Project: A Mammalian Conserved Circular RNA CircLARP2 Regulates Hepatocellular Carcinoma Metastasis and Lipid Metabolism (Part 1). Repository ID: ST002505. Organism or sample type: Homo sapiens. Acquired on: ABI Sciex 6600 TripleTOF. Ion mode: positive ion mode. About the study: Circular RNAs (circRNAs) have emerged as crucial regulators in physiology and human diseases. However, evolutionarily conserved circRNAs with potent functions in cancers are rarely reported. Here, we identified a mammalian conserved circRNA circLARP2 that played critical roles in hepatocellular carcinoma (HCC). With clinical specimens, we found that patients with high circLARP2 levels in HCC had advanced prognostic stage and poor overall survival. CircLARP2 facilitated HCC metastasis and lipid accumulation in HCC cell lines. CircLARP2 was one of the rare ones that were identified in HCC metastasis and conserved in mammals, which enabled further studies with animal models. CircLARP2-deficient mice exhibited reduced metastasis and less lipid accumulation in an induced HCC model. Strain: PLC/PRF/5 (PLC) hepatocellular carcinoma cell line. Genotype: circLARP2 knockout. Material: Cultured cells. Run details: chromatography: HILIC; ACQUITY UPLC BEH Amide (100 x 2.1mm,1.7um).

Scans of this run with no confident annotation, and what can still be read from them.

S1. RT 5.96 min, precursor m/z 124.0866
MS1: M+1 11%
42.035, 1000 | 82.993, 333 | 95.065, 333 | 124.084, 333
Ion formula C6H10N3+; adduct and structure open. This scan alone may not settle the call.

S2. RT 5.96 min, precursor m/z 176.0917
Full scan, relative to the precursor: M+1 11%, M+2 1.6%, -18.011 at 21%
70.065, 1000 [C4H8N+ loss of C3H6O4] | 58.065, 500 [C3H8N+ loss of C4H6O4] | 71.068, 500 | 86.061, 500 [C4H8NO+ loss of C3H6O3] | 70.070, 250 | 73.083, 250
Ion formula probably C7H14NO4+. This scan alone may not settle the call. Estimated probability 0.89.

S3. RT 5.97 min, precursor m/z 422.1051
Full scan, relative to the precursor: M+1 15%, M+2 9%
422.104, 1000 [C14H25KNO11+ (precursor)] | 404.072, 28 | 260.051, 18 [C8H15KNO6+ loss of C6H10O5] | 404.089, 18
Likely Gal.beta.1-4GlcNAc, CC(=O)NC1C(O)OC(CO)C(OC2OC(CO)C(O)C(O)C2O)C1O or a close isomer (C14H25NO11, [M+K]+). Likely class: Organooxygen compounds. Another ion of the same compound would help confirm this. Estimated probability 0.87.

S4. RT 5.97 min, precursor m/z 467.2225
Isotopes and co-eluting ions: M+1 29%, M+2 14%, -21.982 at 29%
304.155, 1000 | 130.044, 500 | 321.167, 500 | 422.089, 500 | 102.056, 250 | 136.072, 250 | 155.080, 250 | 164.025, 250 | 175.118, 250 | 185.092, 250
Losses from the precursor: C6H10O4 to 321.167. Low-mass fragments fit 102.056 C4H8NO2+. No formula scored well. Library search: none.

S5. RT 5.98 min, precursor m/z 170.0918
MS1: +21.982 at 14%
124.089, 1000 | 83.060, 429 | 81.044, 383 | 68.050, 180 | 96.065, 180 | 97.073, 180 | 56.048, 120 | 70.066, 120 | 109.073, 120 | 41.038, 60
Ion formula probably C7H12N3O2+. Another ion of the same compound would help confirm this.

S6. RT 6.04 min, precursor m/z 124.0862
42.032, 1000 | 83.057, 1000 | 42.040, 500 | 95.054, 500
Ion formula C6H10N3+; adduct and structure open. This scan alone may not settle the call. Some main peaks are unassigned, so the spectrum may be mixed.

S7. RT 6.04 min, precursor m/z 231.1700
84.080, 1000 [C5H10N+ loss of C6H13NO3] | 130.085, 471 | 60.083, 157 | 231.168, 156 [C11H23N2O3+ (precursor)] | 126.088, 131 | 85.061, 117 | 67.052, 71 | 86.093, 71 | 102.090, 71 | 128.106, 71 [C7H14NO+ loss of C4H9NO2]
Ion formula probably C11H23N2O3+. This spectrum alone may not be enough to confirm it. Estimated probability 0.54.
Chance of each structure for C11H23N2O3 [M]+: (5-acetamido-5-carboxypentyl)-trimethylazanium, CC(=O)NC(CCCC[N+](C)(C)C)C(=O)O 0.33; not listed 0.67

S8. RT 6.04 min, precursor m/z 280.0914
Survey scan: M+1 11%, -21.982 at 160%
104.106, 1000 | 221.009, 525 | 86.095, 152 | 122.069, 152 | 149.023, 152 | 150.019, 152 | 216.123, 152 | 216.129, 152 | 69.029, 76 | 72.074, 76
[M+Na]+ of C8H20NO6P; best candidate, uncertain: Glycero-3-phosphocholine, C[N+](C)(C)CCOP(=O)([O-])OCC(O)CO.
